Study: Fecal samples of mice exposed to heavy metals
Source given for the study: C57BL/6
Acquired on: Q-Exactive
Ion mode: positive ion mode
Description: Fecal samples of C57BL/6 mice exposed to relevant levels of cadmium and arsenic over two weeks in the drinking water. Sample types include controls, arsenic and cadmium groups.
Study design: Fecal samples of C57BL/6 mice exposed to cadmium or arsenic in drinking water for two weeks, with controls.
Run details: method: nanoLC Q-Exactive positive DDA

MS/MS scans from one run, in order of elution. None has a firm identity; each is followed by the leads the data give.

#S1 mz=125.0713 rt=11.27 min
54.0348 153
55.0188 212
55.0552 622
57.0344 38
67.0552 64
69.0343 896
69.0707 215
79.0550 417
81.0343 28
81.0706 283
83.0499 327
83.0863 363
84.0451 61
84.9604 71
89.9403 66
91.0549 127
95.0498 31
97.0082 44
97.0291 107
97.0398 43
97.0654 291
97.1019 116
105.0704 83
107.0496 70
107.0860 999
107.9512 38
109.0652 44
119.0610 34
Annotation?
C6H9N2O+; most likely C6H8N2O as [M+H]+. No structure assigned.

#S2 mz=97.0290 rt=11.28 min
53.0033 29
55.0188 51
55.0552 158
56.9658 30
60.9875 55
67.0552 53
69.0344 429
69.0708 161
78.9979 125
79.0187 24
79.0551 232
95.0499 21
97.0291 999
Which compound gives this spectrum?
The ion is C5H5O2+.

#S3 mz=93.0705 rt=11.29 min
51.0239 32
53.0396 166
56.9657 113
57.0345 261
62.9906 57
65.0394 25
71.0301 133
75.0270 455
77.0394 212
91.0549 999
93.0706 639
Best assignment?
The ion is C7H9+. Possibly formed in the source.

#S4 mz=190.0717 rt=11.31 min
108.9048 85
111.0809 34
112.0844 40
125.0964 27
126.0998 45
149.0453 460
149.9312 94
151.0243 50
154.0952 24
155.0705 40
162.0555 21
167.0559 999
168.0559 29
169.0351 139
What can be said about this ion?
Likely siloxane background ion.

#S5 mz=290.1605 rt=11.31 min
95.0864 133 C7H11+
97.0654 245 C6H9O+
99.0445 162 C5H7O2+
101.0603 203 C5H9O2+
109.0653 251 C7H9O+
111.0444 100 C6H7O2+
111.0811 246 C7H11O+
113.0603 233 C6H9O2+
121.1015 118 C9H13+
123.0809 584 C8H11O+
127.0756 104 C7H11O2+
137.0600 201 C8H9O2+
141.0912 106 C8H13O2+
149.0966 160 C10H13O+
153.0914 587 C9H13O2+
163.1124 104 C11H15O+
169.0865 133 C9H13O3+
177.0916 330 C11H13O2+
179.0707 160 C10H11O3+
179.1072 116 C11H15O2+
191.1077 280 C12H15O2+ (CH9NO4 lost)
195.1022 359 C11H15O3+ (C2H9NO3 lost)
197.0817 873 C10H13O4+ (C3H11NO2 lost)
209.1177 369 C12H17O3+ (CH7NO3 lost)
219.1030 244 C13H15O3+ (H9NO3 lost)
219.1381 221
237.1128 620 C13H17O4+ (2 H2O + NH3 lost)
255.1234 999 C13H19O5+ (H2O + NH3 lost)
What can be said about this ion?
C13H24NO6+; most likely C13H20O6 as [M+NH4]+. No structure assigned.

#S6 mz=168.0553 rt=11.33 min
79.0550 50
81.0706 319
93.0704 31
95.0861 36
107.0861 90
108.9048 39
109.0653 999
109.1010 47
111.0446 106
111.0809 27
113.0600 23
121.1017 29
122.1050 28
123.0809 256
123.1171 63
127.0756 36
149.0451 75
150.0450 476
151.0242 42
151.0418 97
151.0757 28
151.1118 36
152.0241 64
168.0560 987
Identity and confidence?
Precursor loses H2O to 150.0450. Formula: undetermined. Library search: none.

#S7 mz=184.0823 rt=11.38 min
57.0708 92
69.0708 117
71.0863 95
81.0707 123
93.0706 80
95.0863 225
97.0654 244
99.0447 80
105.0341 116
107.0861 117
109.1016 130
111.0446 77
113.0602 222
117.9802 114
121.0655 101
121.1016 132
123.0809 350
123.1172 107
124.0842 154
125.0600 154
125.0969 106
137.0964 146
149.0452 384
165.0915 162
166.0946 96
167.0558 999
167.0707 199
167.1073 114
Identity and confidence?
Precursor loses NH3 to 167.0558, H2O + NH3 to 149.0452. Formula: undetermined. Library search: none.

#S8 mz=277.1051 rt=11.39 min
57.0708 12 C4H9+
83.0500 45 C5H7O+
85.0654 12 C5H9O+
95.0498 28 C6H7O+
95.0862 13 C7H11+
97.0654 48 C6H9O+
101.0599 11 C5H9O2+
109.0651 19 C7H9O+
111.0447 21 C6H7O2+
111.0810 31 C7H11O+
113.0604 71 C6H9O2+
115.0758 27 C6H11O2+
123.0447 26 C7H7O2+
123.0806 24 C8H11O+
125.0967 11 C8H13O+
127.0394 26 C6H7O3+
157.0500 11 C7H9O4+
161.0962 11 C11H13O+
183.1028 11 C10H15O3+ (C3H3NaO2 lost)
189.0892 113 C10H14NaO2+ (C3H4O3 lost)
195.1381 12
201.0760 29 C9H13O5+ (C4H5Na lost)
201.1121 18
202.0797 11
223.1330 11
231.0999 43 C12H16NaO3+ (CH2O2 lost)
235.1701 75
277.1055 999 C13H18NaO5+ precursor
Identity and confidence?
C13H18NaO5+; most likely C13H18O5 as [M+Na]+. No structure assigned.

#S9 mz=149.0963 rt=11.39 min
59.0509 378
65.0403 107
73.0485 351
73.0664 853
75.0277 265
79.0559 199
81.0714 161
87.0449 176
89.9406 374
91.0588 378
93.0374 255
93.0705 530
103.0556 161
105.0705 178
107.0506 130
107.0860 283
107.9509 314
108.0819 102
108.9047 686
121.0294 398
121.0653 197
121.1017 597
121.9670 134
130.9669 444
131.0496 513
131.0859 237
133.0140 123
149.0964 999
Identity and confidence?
The ion is C10H13O+. This scan alone may not settle the call.

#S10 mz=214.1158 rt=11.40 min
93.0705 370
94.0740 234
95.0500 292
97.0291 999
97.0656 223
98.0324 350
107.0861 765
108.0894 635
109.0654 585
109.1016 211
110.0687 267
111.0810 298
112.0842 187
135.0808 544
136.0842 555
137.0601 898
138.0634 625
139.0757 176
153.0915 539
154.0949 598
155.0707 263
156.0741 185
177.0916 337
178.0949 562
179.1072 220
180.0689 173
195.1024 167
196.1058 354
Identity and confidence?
Ion formula probably C11H17O4+. The selected precursor is its M+1 isotope peak.

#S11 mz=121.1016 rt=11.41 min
53.0396 42 C4H5+ (C5H8 lost)
56.9658 32
59.0500 64
67.0551 67 C5H7+ (C4H6 lost)
77.0393 64 C6H5+ (C3H8 lost)
79.0550 152 C6H7+ (C3H6 lost)
84.9604 999
91.0549 283 C7H7+ (C2H6 lost)
93.0706 909 C7H9+ (C2H4 lost)
94.0660 45
95.0497 266
102.9707 85
103.0548 108
104.0713 70
105.0454 122
105.0705 233 C8H9+ (CH4 lost)
119.0862 36
121.1017 448 C9H13+ precursor
Which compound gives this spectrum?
The ion is C9H13+.
Candidates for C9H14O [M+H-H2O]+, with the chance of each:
  2-methylocta-3,5,7-trien-2-ol, C=CC=CC=CC(C)(C)O, p=0.13
  nona-3,5,7-trien-2-ol, CC=CC=CC=CC(C)O, p=0.09
  2,6-dimethylhept-5-en-3-yn-2-ol, CC(C)=CC#CC(C)(C)O, p=0.04
  other, p=0.74

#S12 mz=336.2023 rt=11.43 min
55.0552 82 C4H7+
57.0344 45 C3H5O+
59.0501 121 C3H7O+
69.0708 96 C5H9+
73.0656 44 C4H9O+
83.0500 117 C5H7O+
85.0291 91 C4H5O2+
95.0500 42 C6H7O+
95.0863 167 C7H11+
97.0655 980 C6H9O+
99.0448 247 C5H7O2+
99.0812 130 C6H11O+
101.0603 781 C5H9O2+
109.0654 437 C7H9O+
109.1017 71 C8H13+
111.0447 160 C6H7O2+
113.0602 107 C6H9O2+
115.0759 999 C6H11O2+
123.0810 887 C8H11O+
125.0602 380 C7H9O2+
127.0759 86 C7H11O2+
137.0965 91 C9H13O+
139.0758 77 C8H11O2+
141.0914 77 C8H13O2+
149.0238 124 C8H5O3+
153.0547 45 C8H9O3+
169.0866 333 C9H13O3+
249.1479 44
What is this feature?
C15H30NO7+; most likely C15H26O7 as [M+NH4]+. No structure assigned.

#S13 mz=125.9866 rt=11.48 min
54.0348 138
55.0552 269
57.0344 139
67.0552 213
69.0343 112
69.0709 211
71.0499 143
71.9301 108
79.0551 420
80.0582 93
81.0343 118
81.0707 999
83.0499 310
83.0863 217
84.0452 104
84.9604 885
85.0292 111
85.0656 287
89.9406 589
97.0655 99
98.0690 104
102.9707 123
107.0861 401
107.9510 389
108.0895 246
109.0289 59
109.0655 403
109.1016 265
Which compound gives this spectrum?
Formula: undetermined. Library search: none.

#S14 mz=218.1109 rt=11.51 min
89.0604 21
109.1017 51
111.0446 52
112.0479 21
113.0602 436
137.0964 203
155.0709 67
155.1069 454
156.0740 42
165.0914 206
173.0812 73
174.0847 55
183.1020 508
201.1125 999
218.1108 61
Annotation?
The ion is C10H17O5+. The selected precursor is its M+1 isotope peak.

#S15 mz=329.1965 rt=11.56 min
95.0863 130 C7H11+
97.0655 323 C6H9O+
98.9848 999
99.0447 141 C5H7O2+
101.0602 231 C5H9O2+
107.0862 120 C8H11+
109.0654 207 C7H9O+
109.1019 119 C8H13+
111.0448 210 C6H7O2+
111.0810 355 C7H11O+
113.0603 411 C6H9O2+
121.1016 148 C9H13+
123.0810 664 C8H11O+
125.0601 210 C7H9O2+
125.0966 161 C8H13O+
135.1172 108 C10H15+
137.0583 145
137.0965 138 C9H13O+
139.0756 159 C8H11O2+
141.0913 175 C8H13O2+
153.0912 232 C9H13O2+
167.1071 105 C10H15O2+
169.0864 137 C9H13O3+
179.1075 108 C11H15O2+
183.0636 110
183.1016 165
193.1228 112 C12H17O2+
255.1209 254
Best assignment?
C17H29O6+; most likely C17H28O6 as [M+H]+. No structure assigned.

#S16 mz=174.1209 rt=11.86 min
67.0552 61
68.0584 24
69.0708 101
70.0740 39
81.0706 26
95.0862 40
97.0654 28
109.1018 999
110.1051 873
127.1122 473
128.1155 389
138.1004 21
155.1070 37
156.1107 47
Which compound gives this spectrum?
C9H17O3+; most likely C9H16O3 as [M+H]+. No structure assigned. The selected precursor is its M+1 isotope peak.

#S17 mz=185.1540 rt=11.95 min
57.0344 168 C3H5O+
69.0707 270 C5H9+
81.0706 198 C6H9+
83.0862 157 C6H11+
85.0655 135 C5H9O+
93.0705 165 C7H9+ (C4H12O2 lost)
95.0862 174 C7H11+ (C4H10O2 lost)
97.0654 449 C6H9O+ (C5H12O lost)
97.1018 125 C7H13+ (C4H8O2 lost)
99.0810 999 C6H11O+ (C5H10O lost)
107.0861 449 C8H11+ (C3H10O2 lost)
109.0654 453
111.0446 154
111.0810 195 C7H11O+ (C4H10O lost)
113.0602 421 C6H9O2+ (C5H12 lost)
117.9802 231
121.1016 665 C9H13+ (C2H8O2 lost)
123.0809 156 C8H11O+ (C3H10O lost)
123.1172 124 C9H15+ (C2H6O2 lost)
125.0602 355
125.0965 393 C8H13O+ (C3H8O lost)
127.0758 665 C7H11O2+ (C4H10 lost)
139.0758 121
139.1120 370 C9H15O+ (C2H6O lost)
143.0706 254
149.0965 308
167.0706 161
167.1071 544
Annotation?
Tentatively delta-Undecalactone, CCCCCCC1CCCC(=O)O1 or a related isomer (C11H20O2, [M+H]+).
Candidates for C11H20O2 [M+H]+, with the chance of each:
  delta-Undecalactone, CCCCCCC1CCCC(=O)O1, p=0.24
  CCCCCCC1(C)CCC(=O)O1, p=0.04
  other, p=0.72

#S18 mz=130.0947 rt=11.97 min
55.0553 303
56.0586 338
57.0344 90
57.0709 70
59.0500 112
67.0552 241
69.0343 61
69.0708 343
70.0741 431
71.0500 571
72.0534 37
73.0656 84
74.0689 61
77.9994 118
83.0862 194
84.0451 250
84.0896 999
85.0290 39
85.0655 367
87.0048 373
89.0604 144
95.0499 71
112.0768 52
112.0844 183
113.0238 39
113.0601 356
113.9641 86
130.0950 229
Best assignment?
The ion is C7H13O2+. The selected precursor is its M+1 isotope peak.

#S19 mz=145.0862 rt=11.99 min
55.0552 113 C4H7+ (C3H6O3 lost)
57.0345 271 C3H5O+ (C4H8O2 lost)
57.0709 209 C4H9+ (C3H4O3 lost)
59.0500 47 C3H7O+ (C4H6O2 lost)
67.0552 116 C5H7+ (C2H6O3 lost)
69.0344 80 C4H5O+ (C3H8O2 lost)
69.0708 184 C5H9+ (C2H4O3 lost)
71.0500 228 C4H7O+ (C3H6O2 lost)
79.0551 44 C6H7+ (CH6O3 lost)
81.0706 355 C6H9+ (CH2O2 + H2O lost)
83.0499 43 C5H7O+ (C2H6O2 lost)
83.0864 105 C6H11+ (CH2O3 lost)
85.0291 192 C4H5O2+ (C3H8O lost)
85.0656 231 C5H9O+ (C2H4O2 lost)
87.0448 94 C4H7O2+ (C3H6O lost)
89.0605 205 C4H9O2+ (C3H4O lost)
91.0552 50 C7H7+ (3 H2O lost)
99.0448 90 C5H7O2+ (C2H6O lost)
99.0811 679 C6H11O+ (CH2O2 lost)
103.0759 109 C5H11O2+ (C2H2O lost)
109.0654 140 C7H9O+ (2 H2O lost)
109.1018 250
118.0657 999
121.9667 183
122.0199 52
127.0758 350 C7H11O2+ (H2O lost)
127.1123 360
129.0915 70
Identity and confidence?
C7H13O3+; most likely C7H12O3 as [M+H]+. No structure assigned.
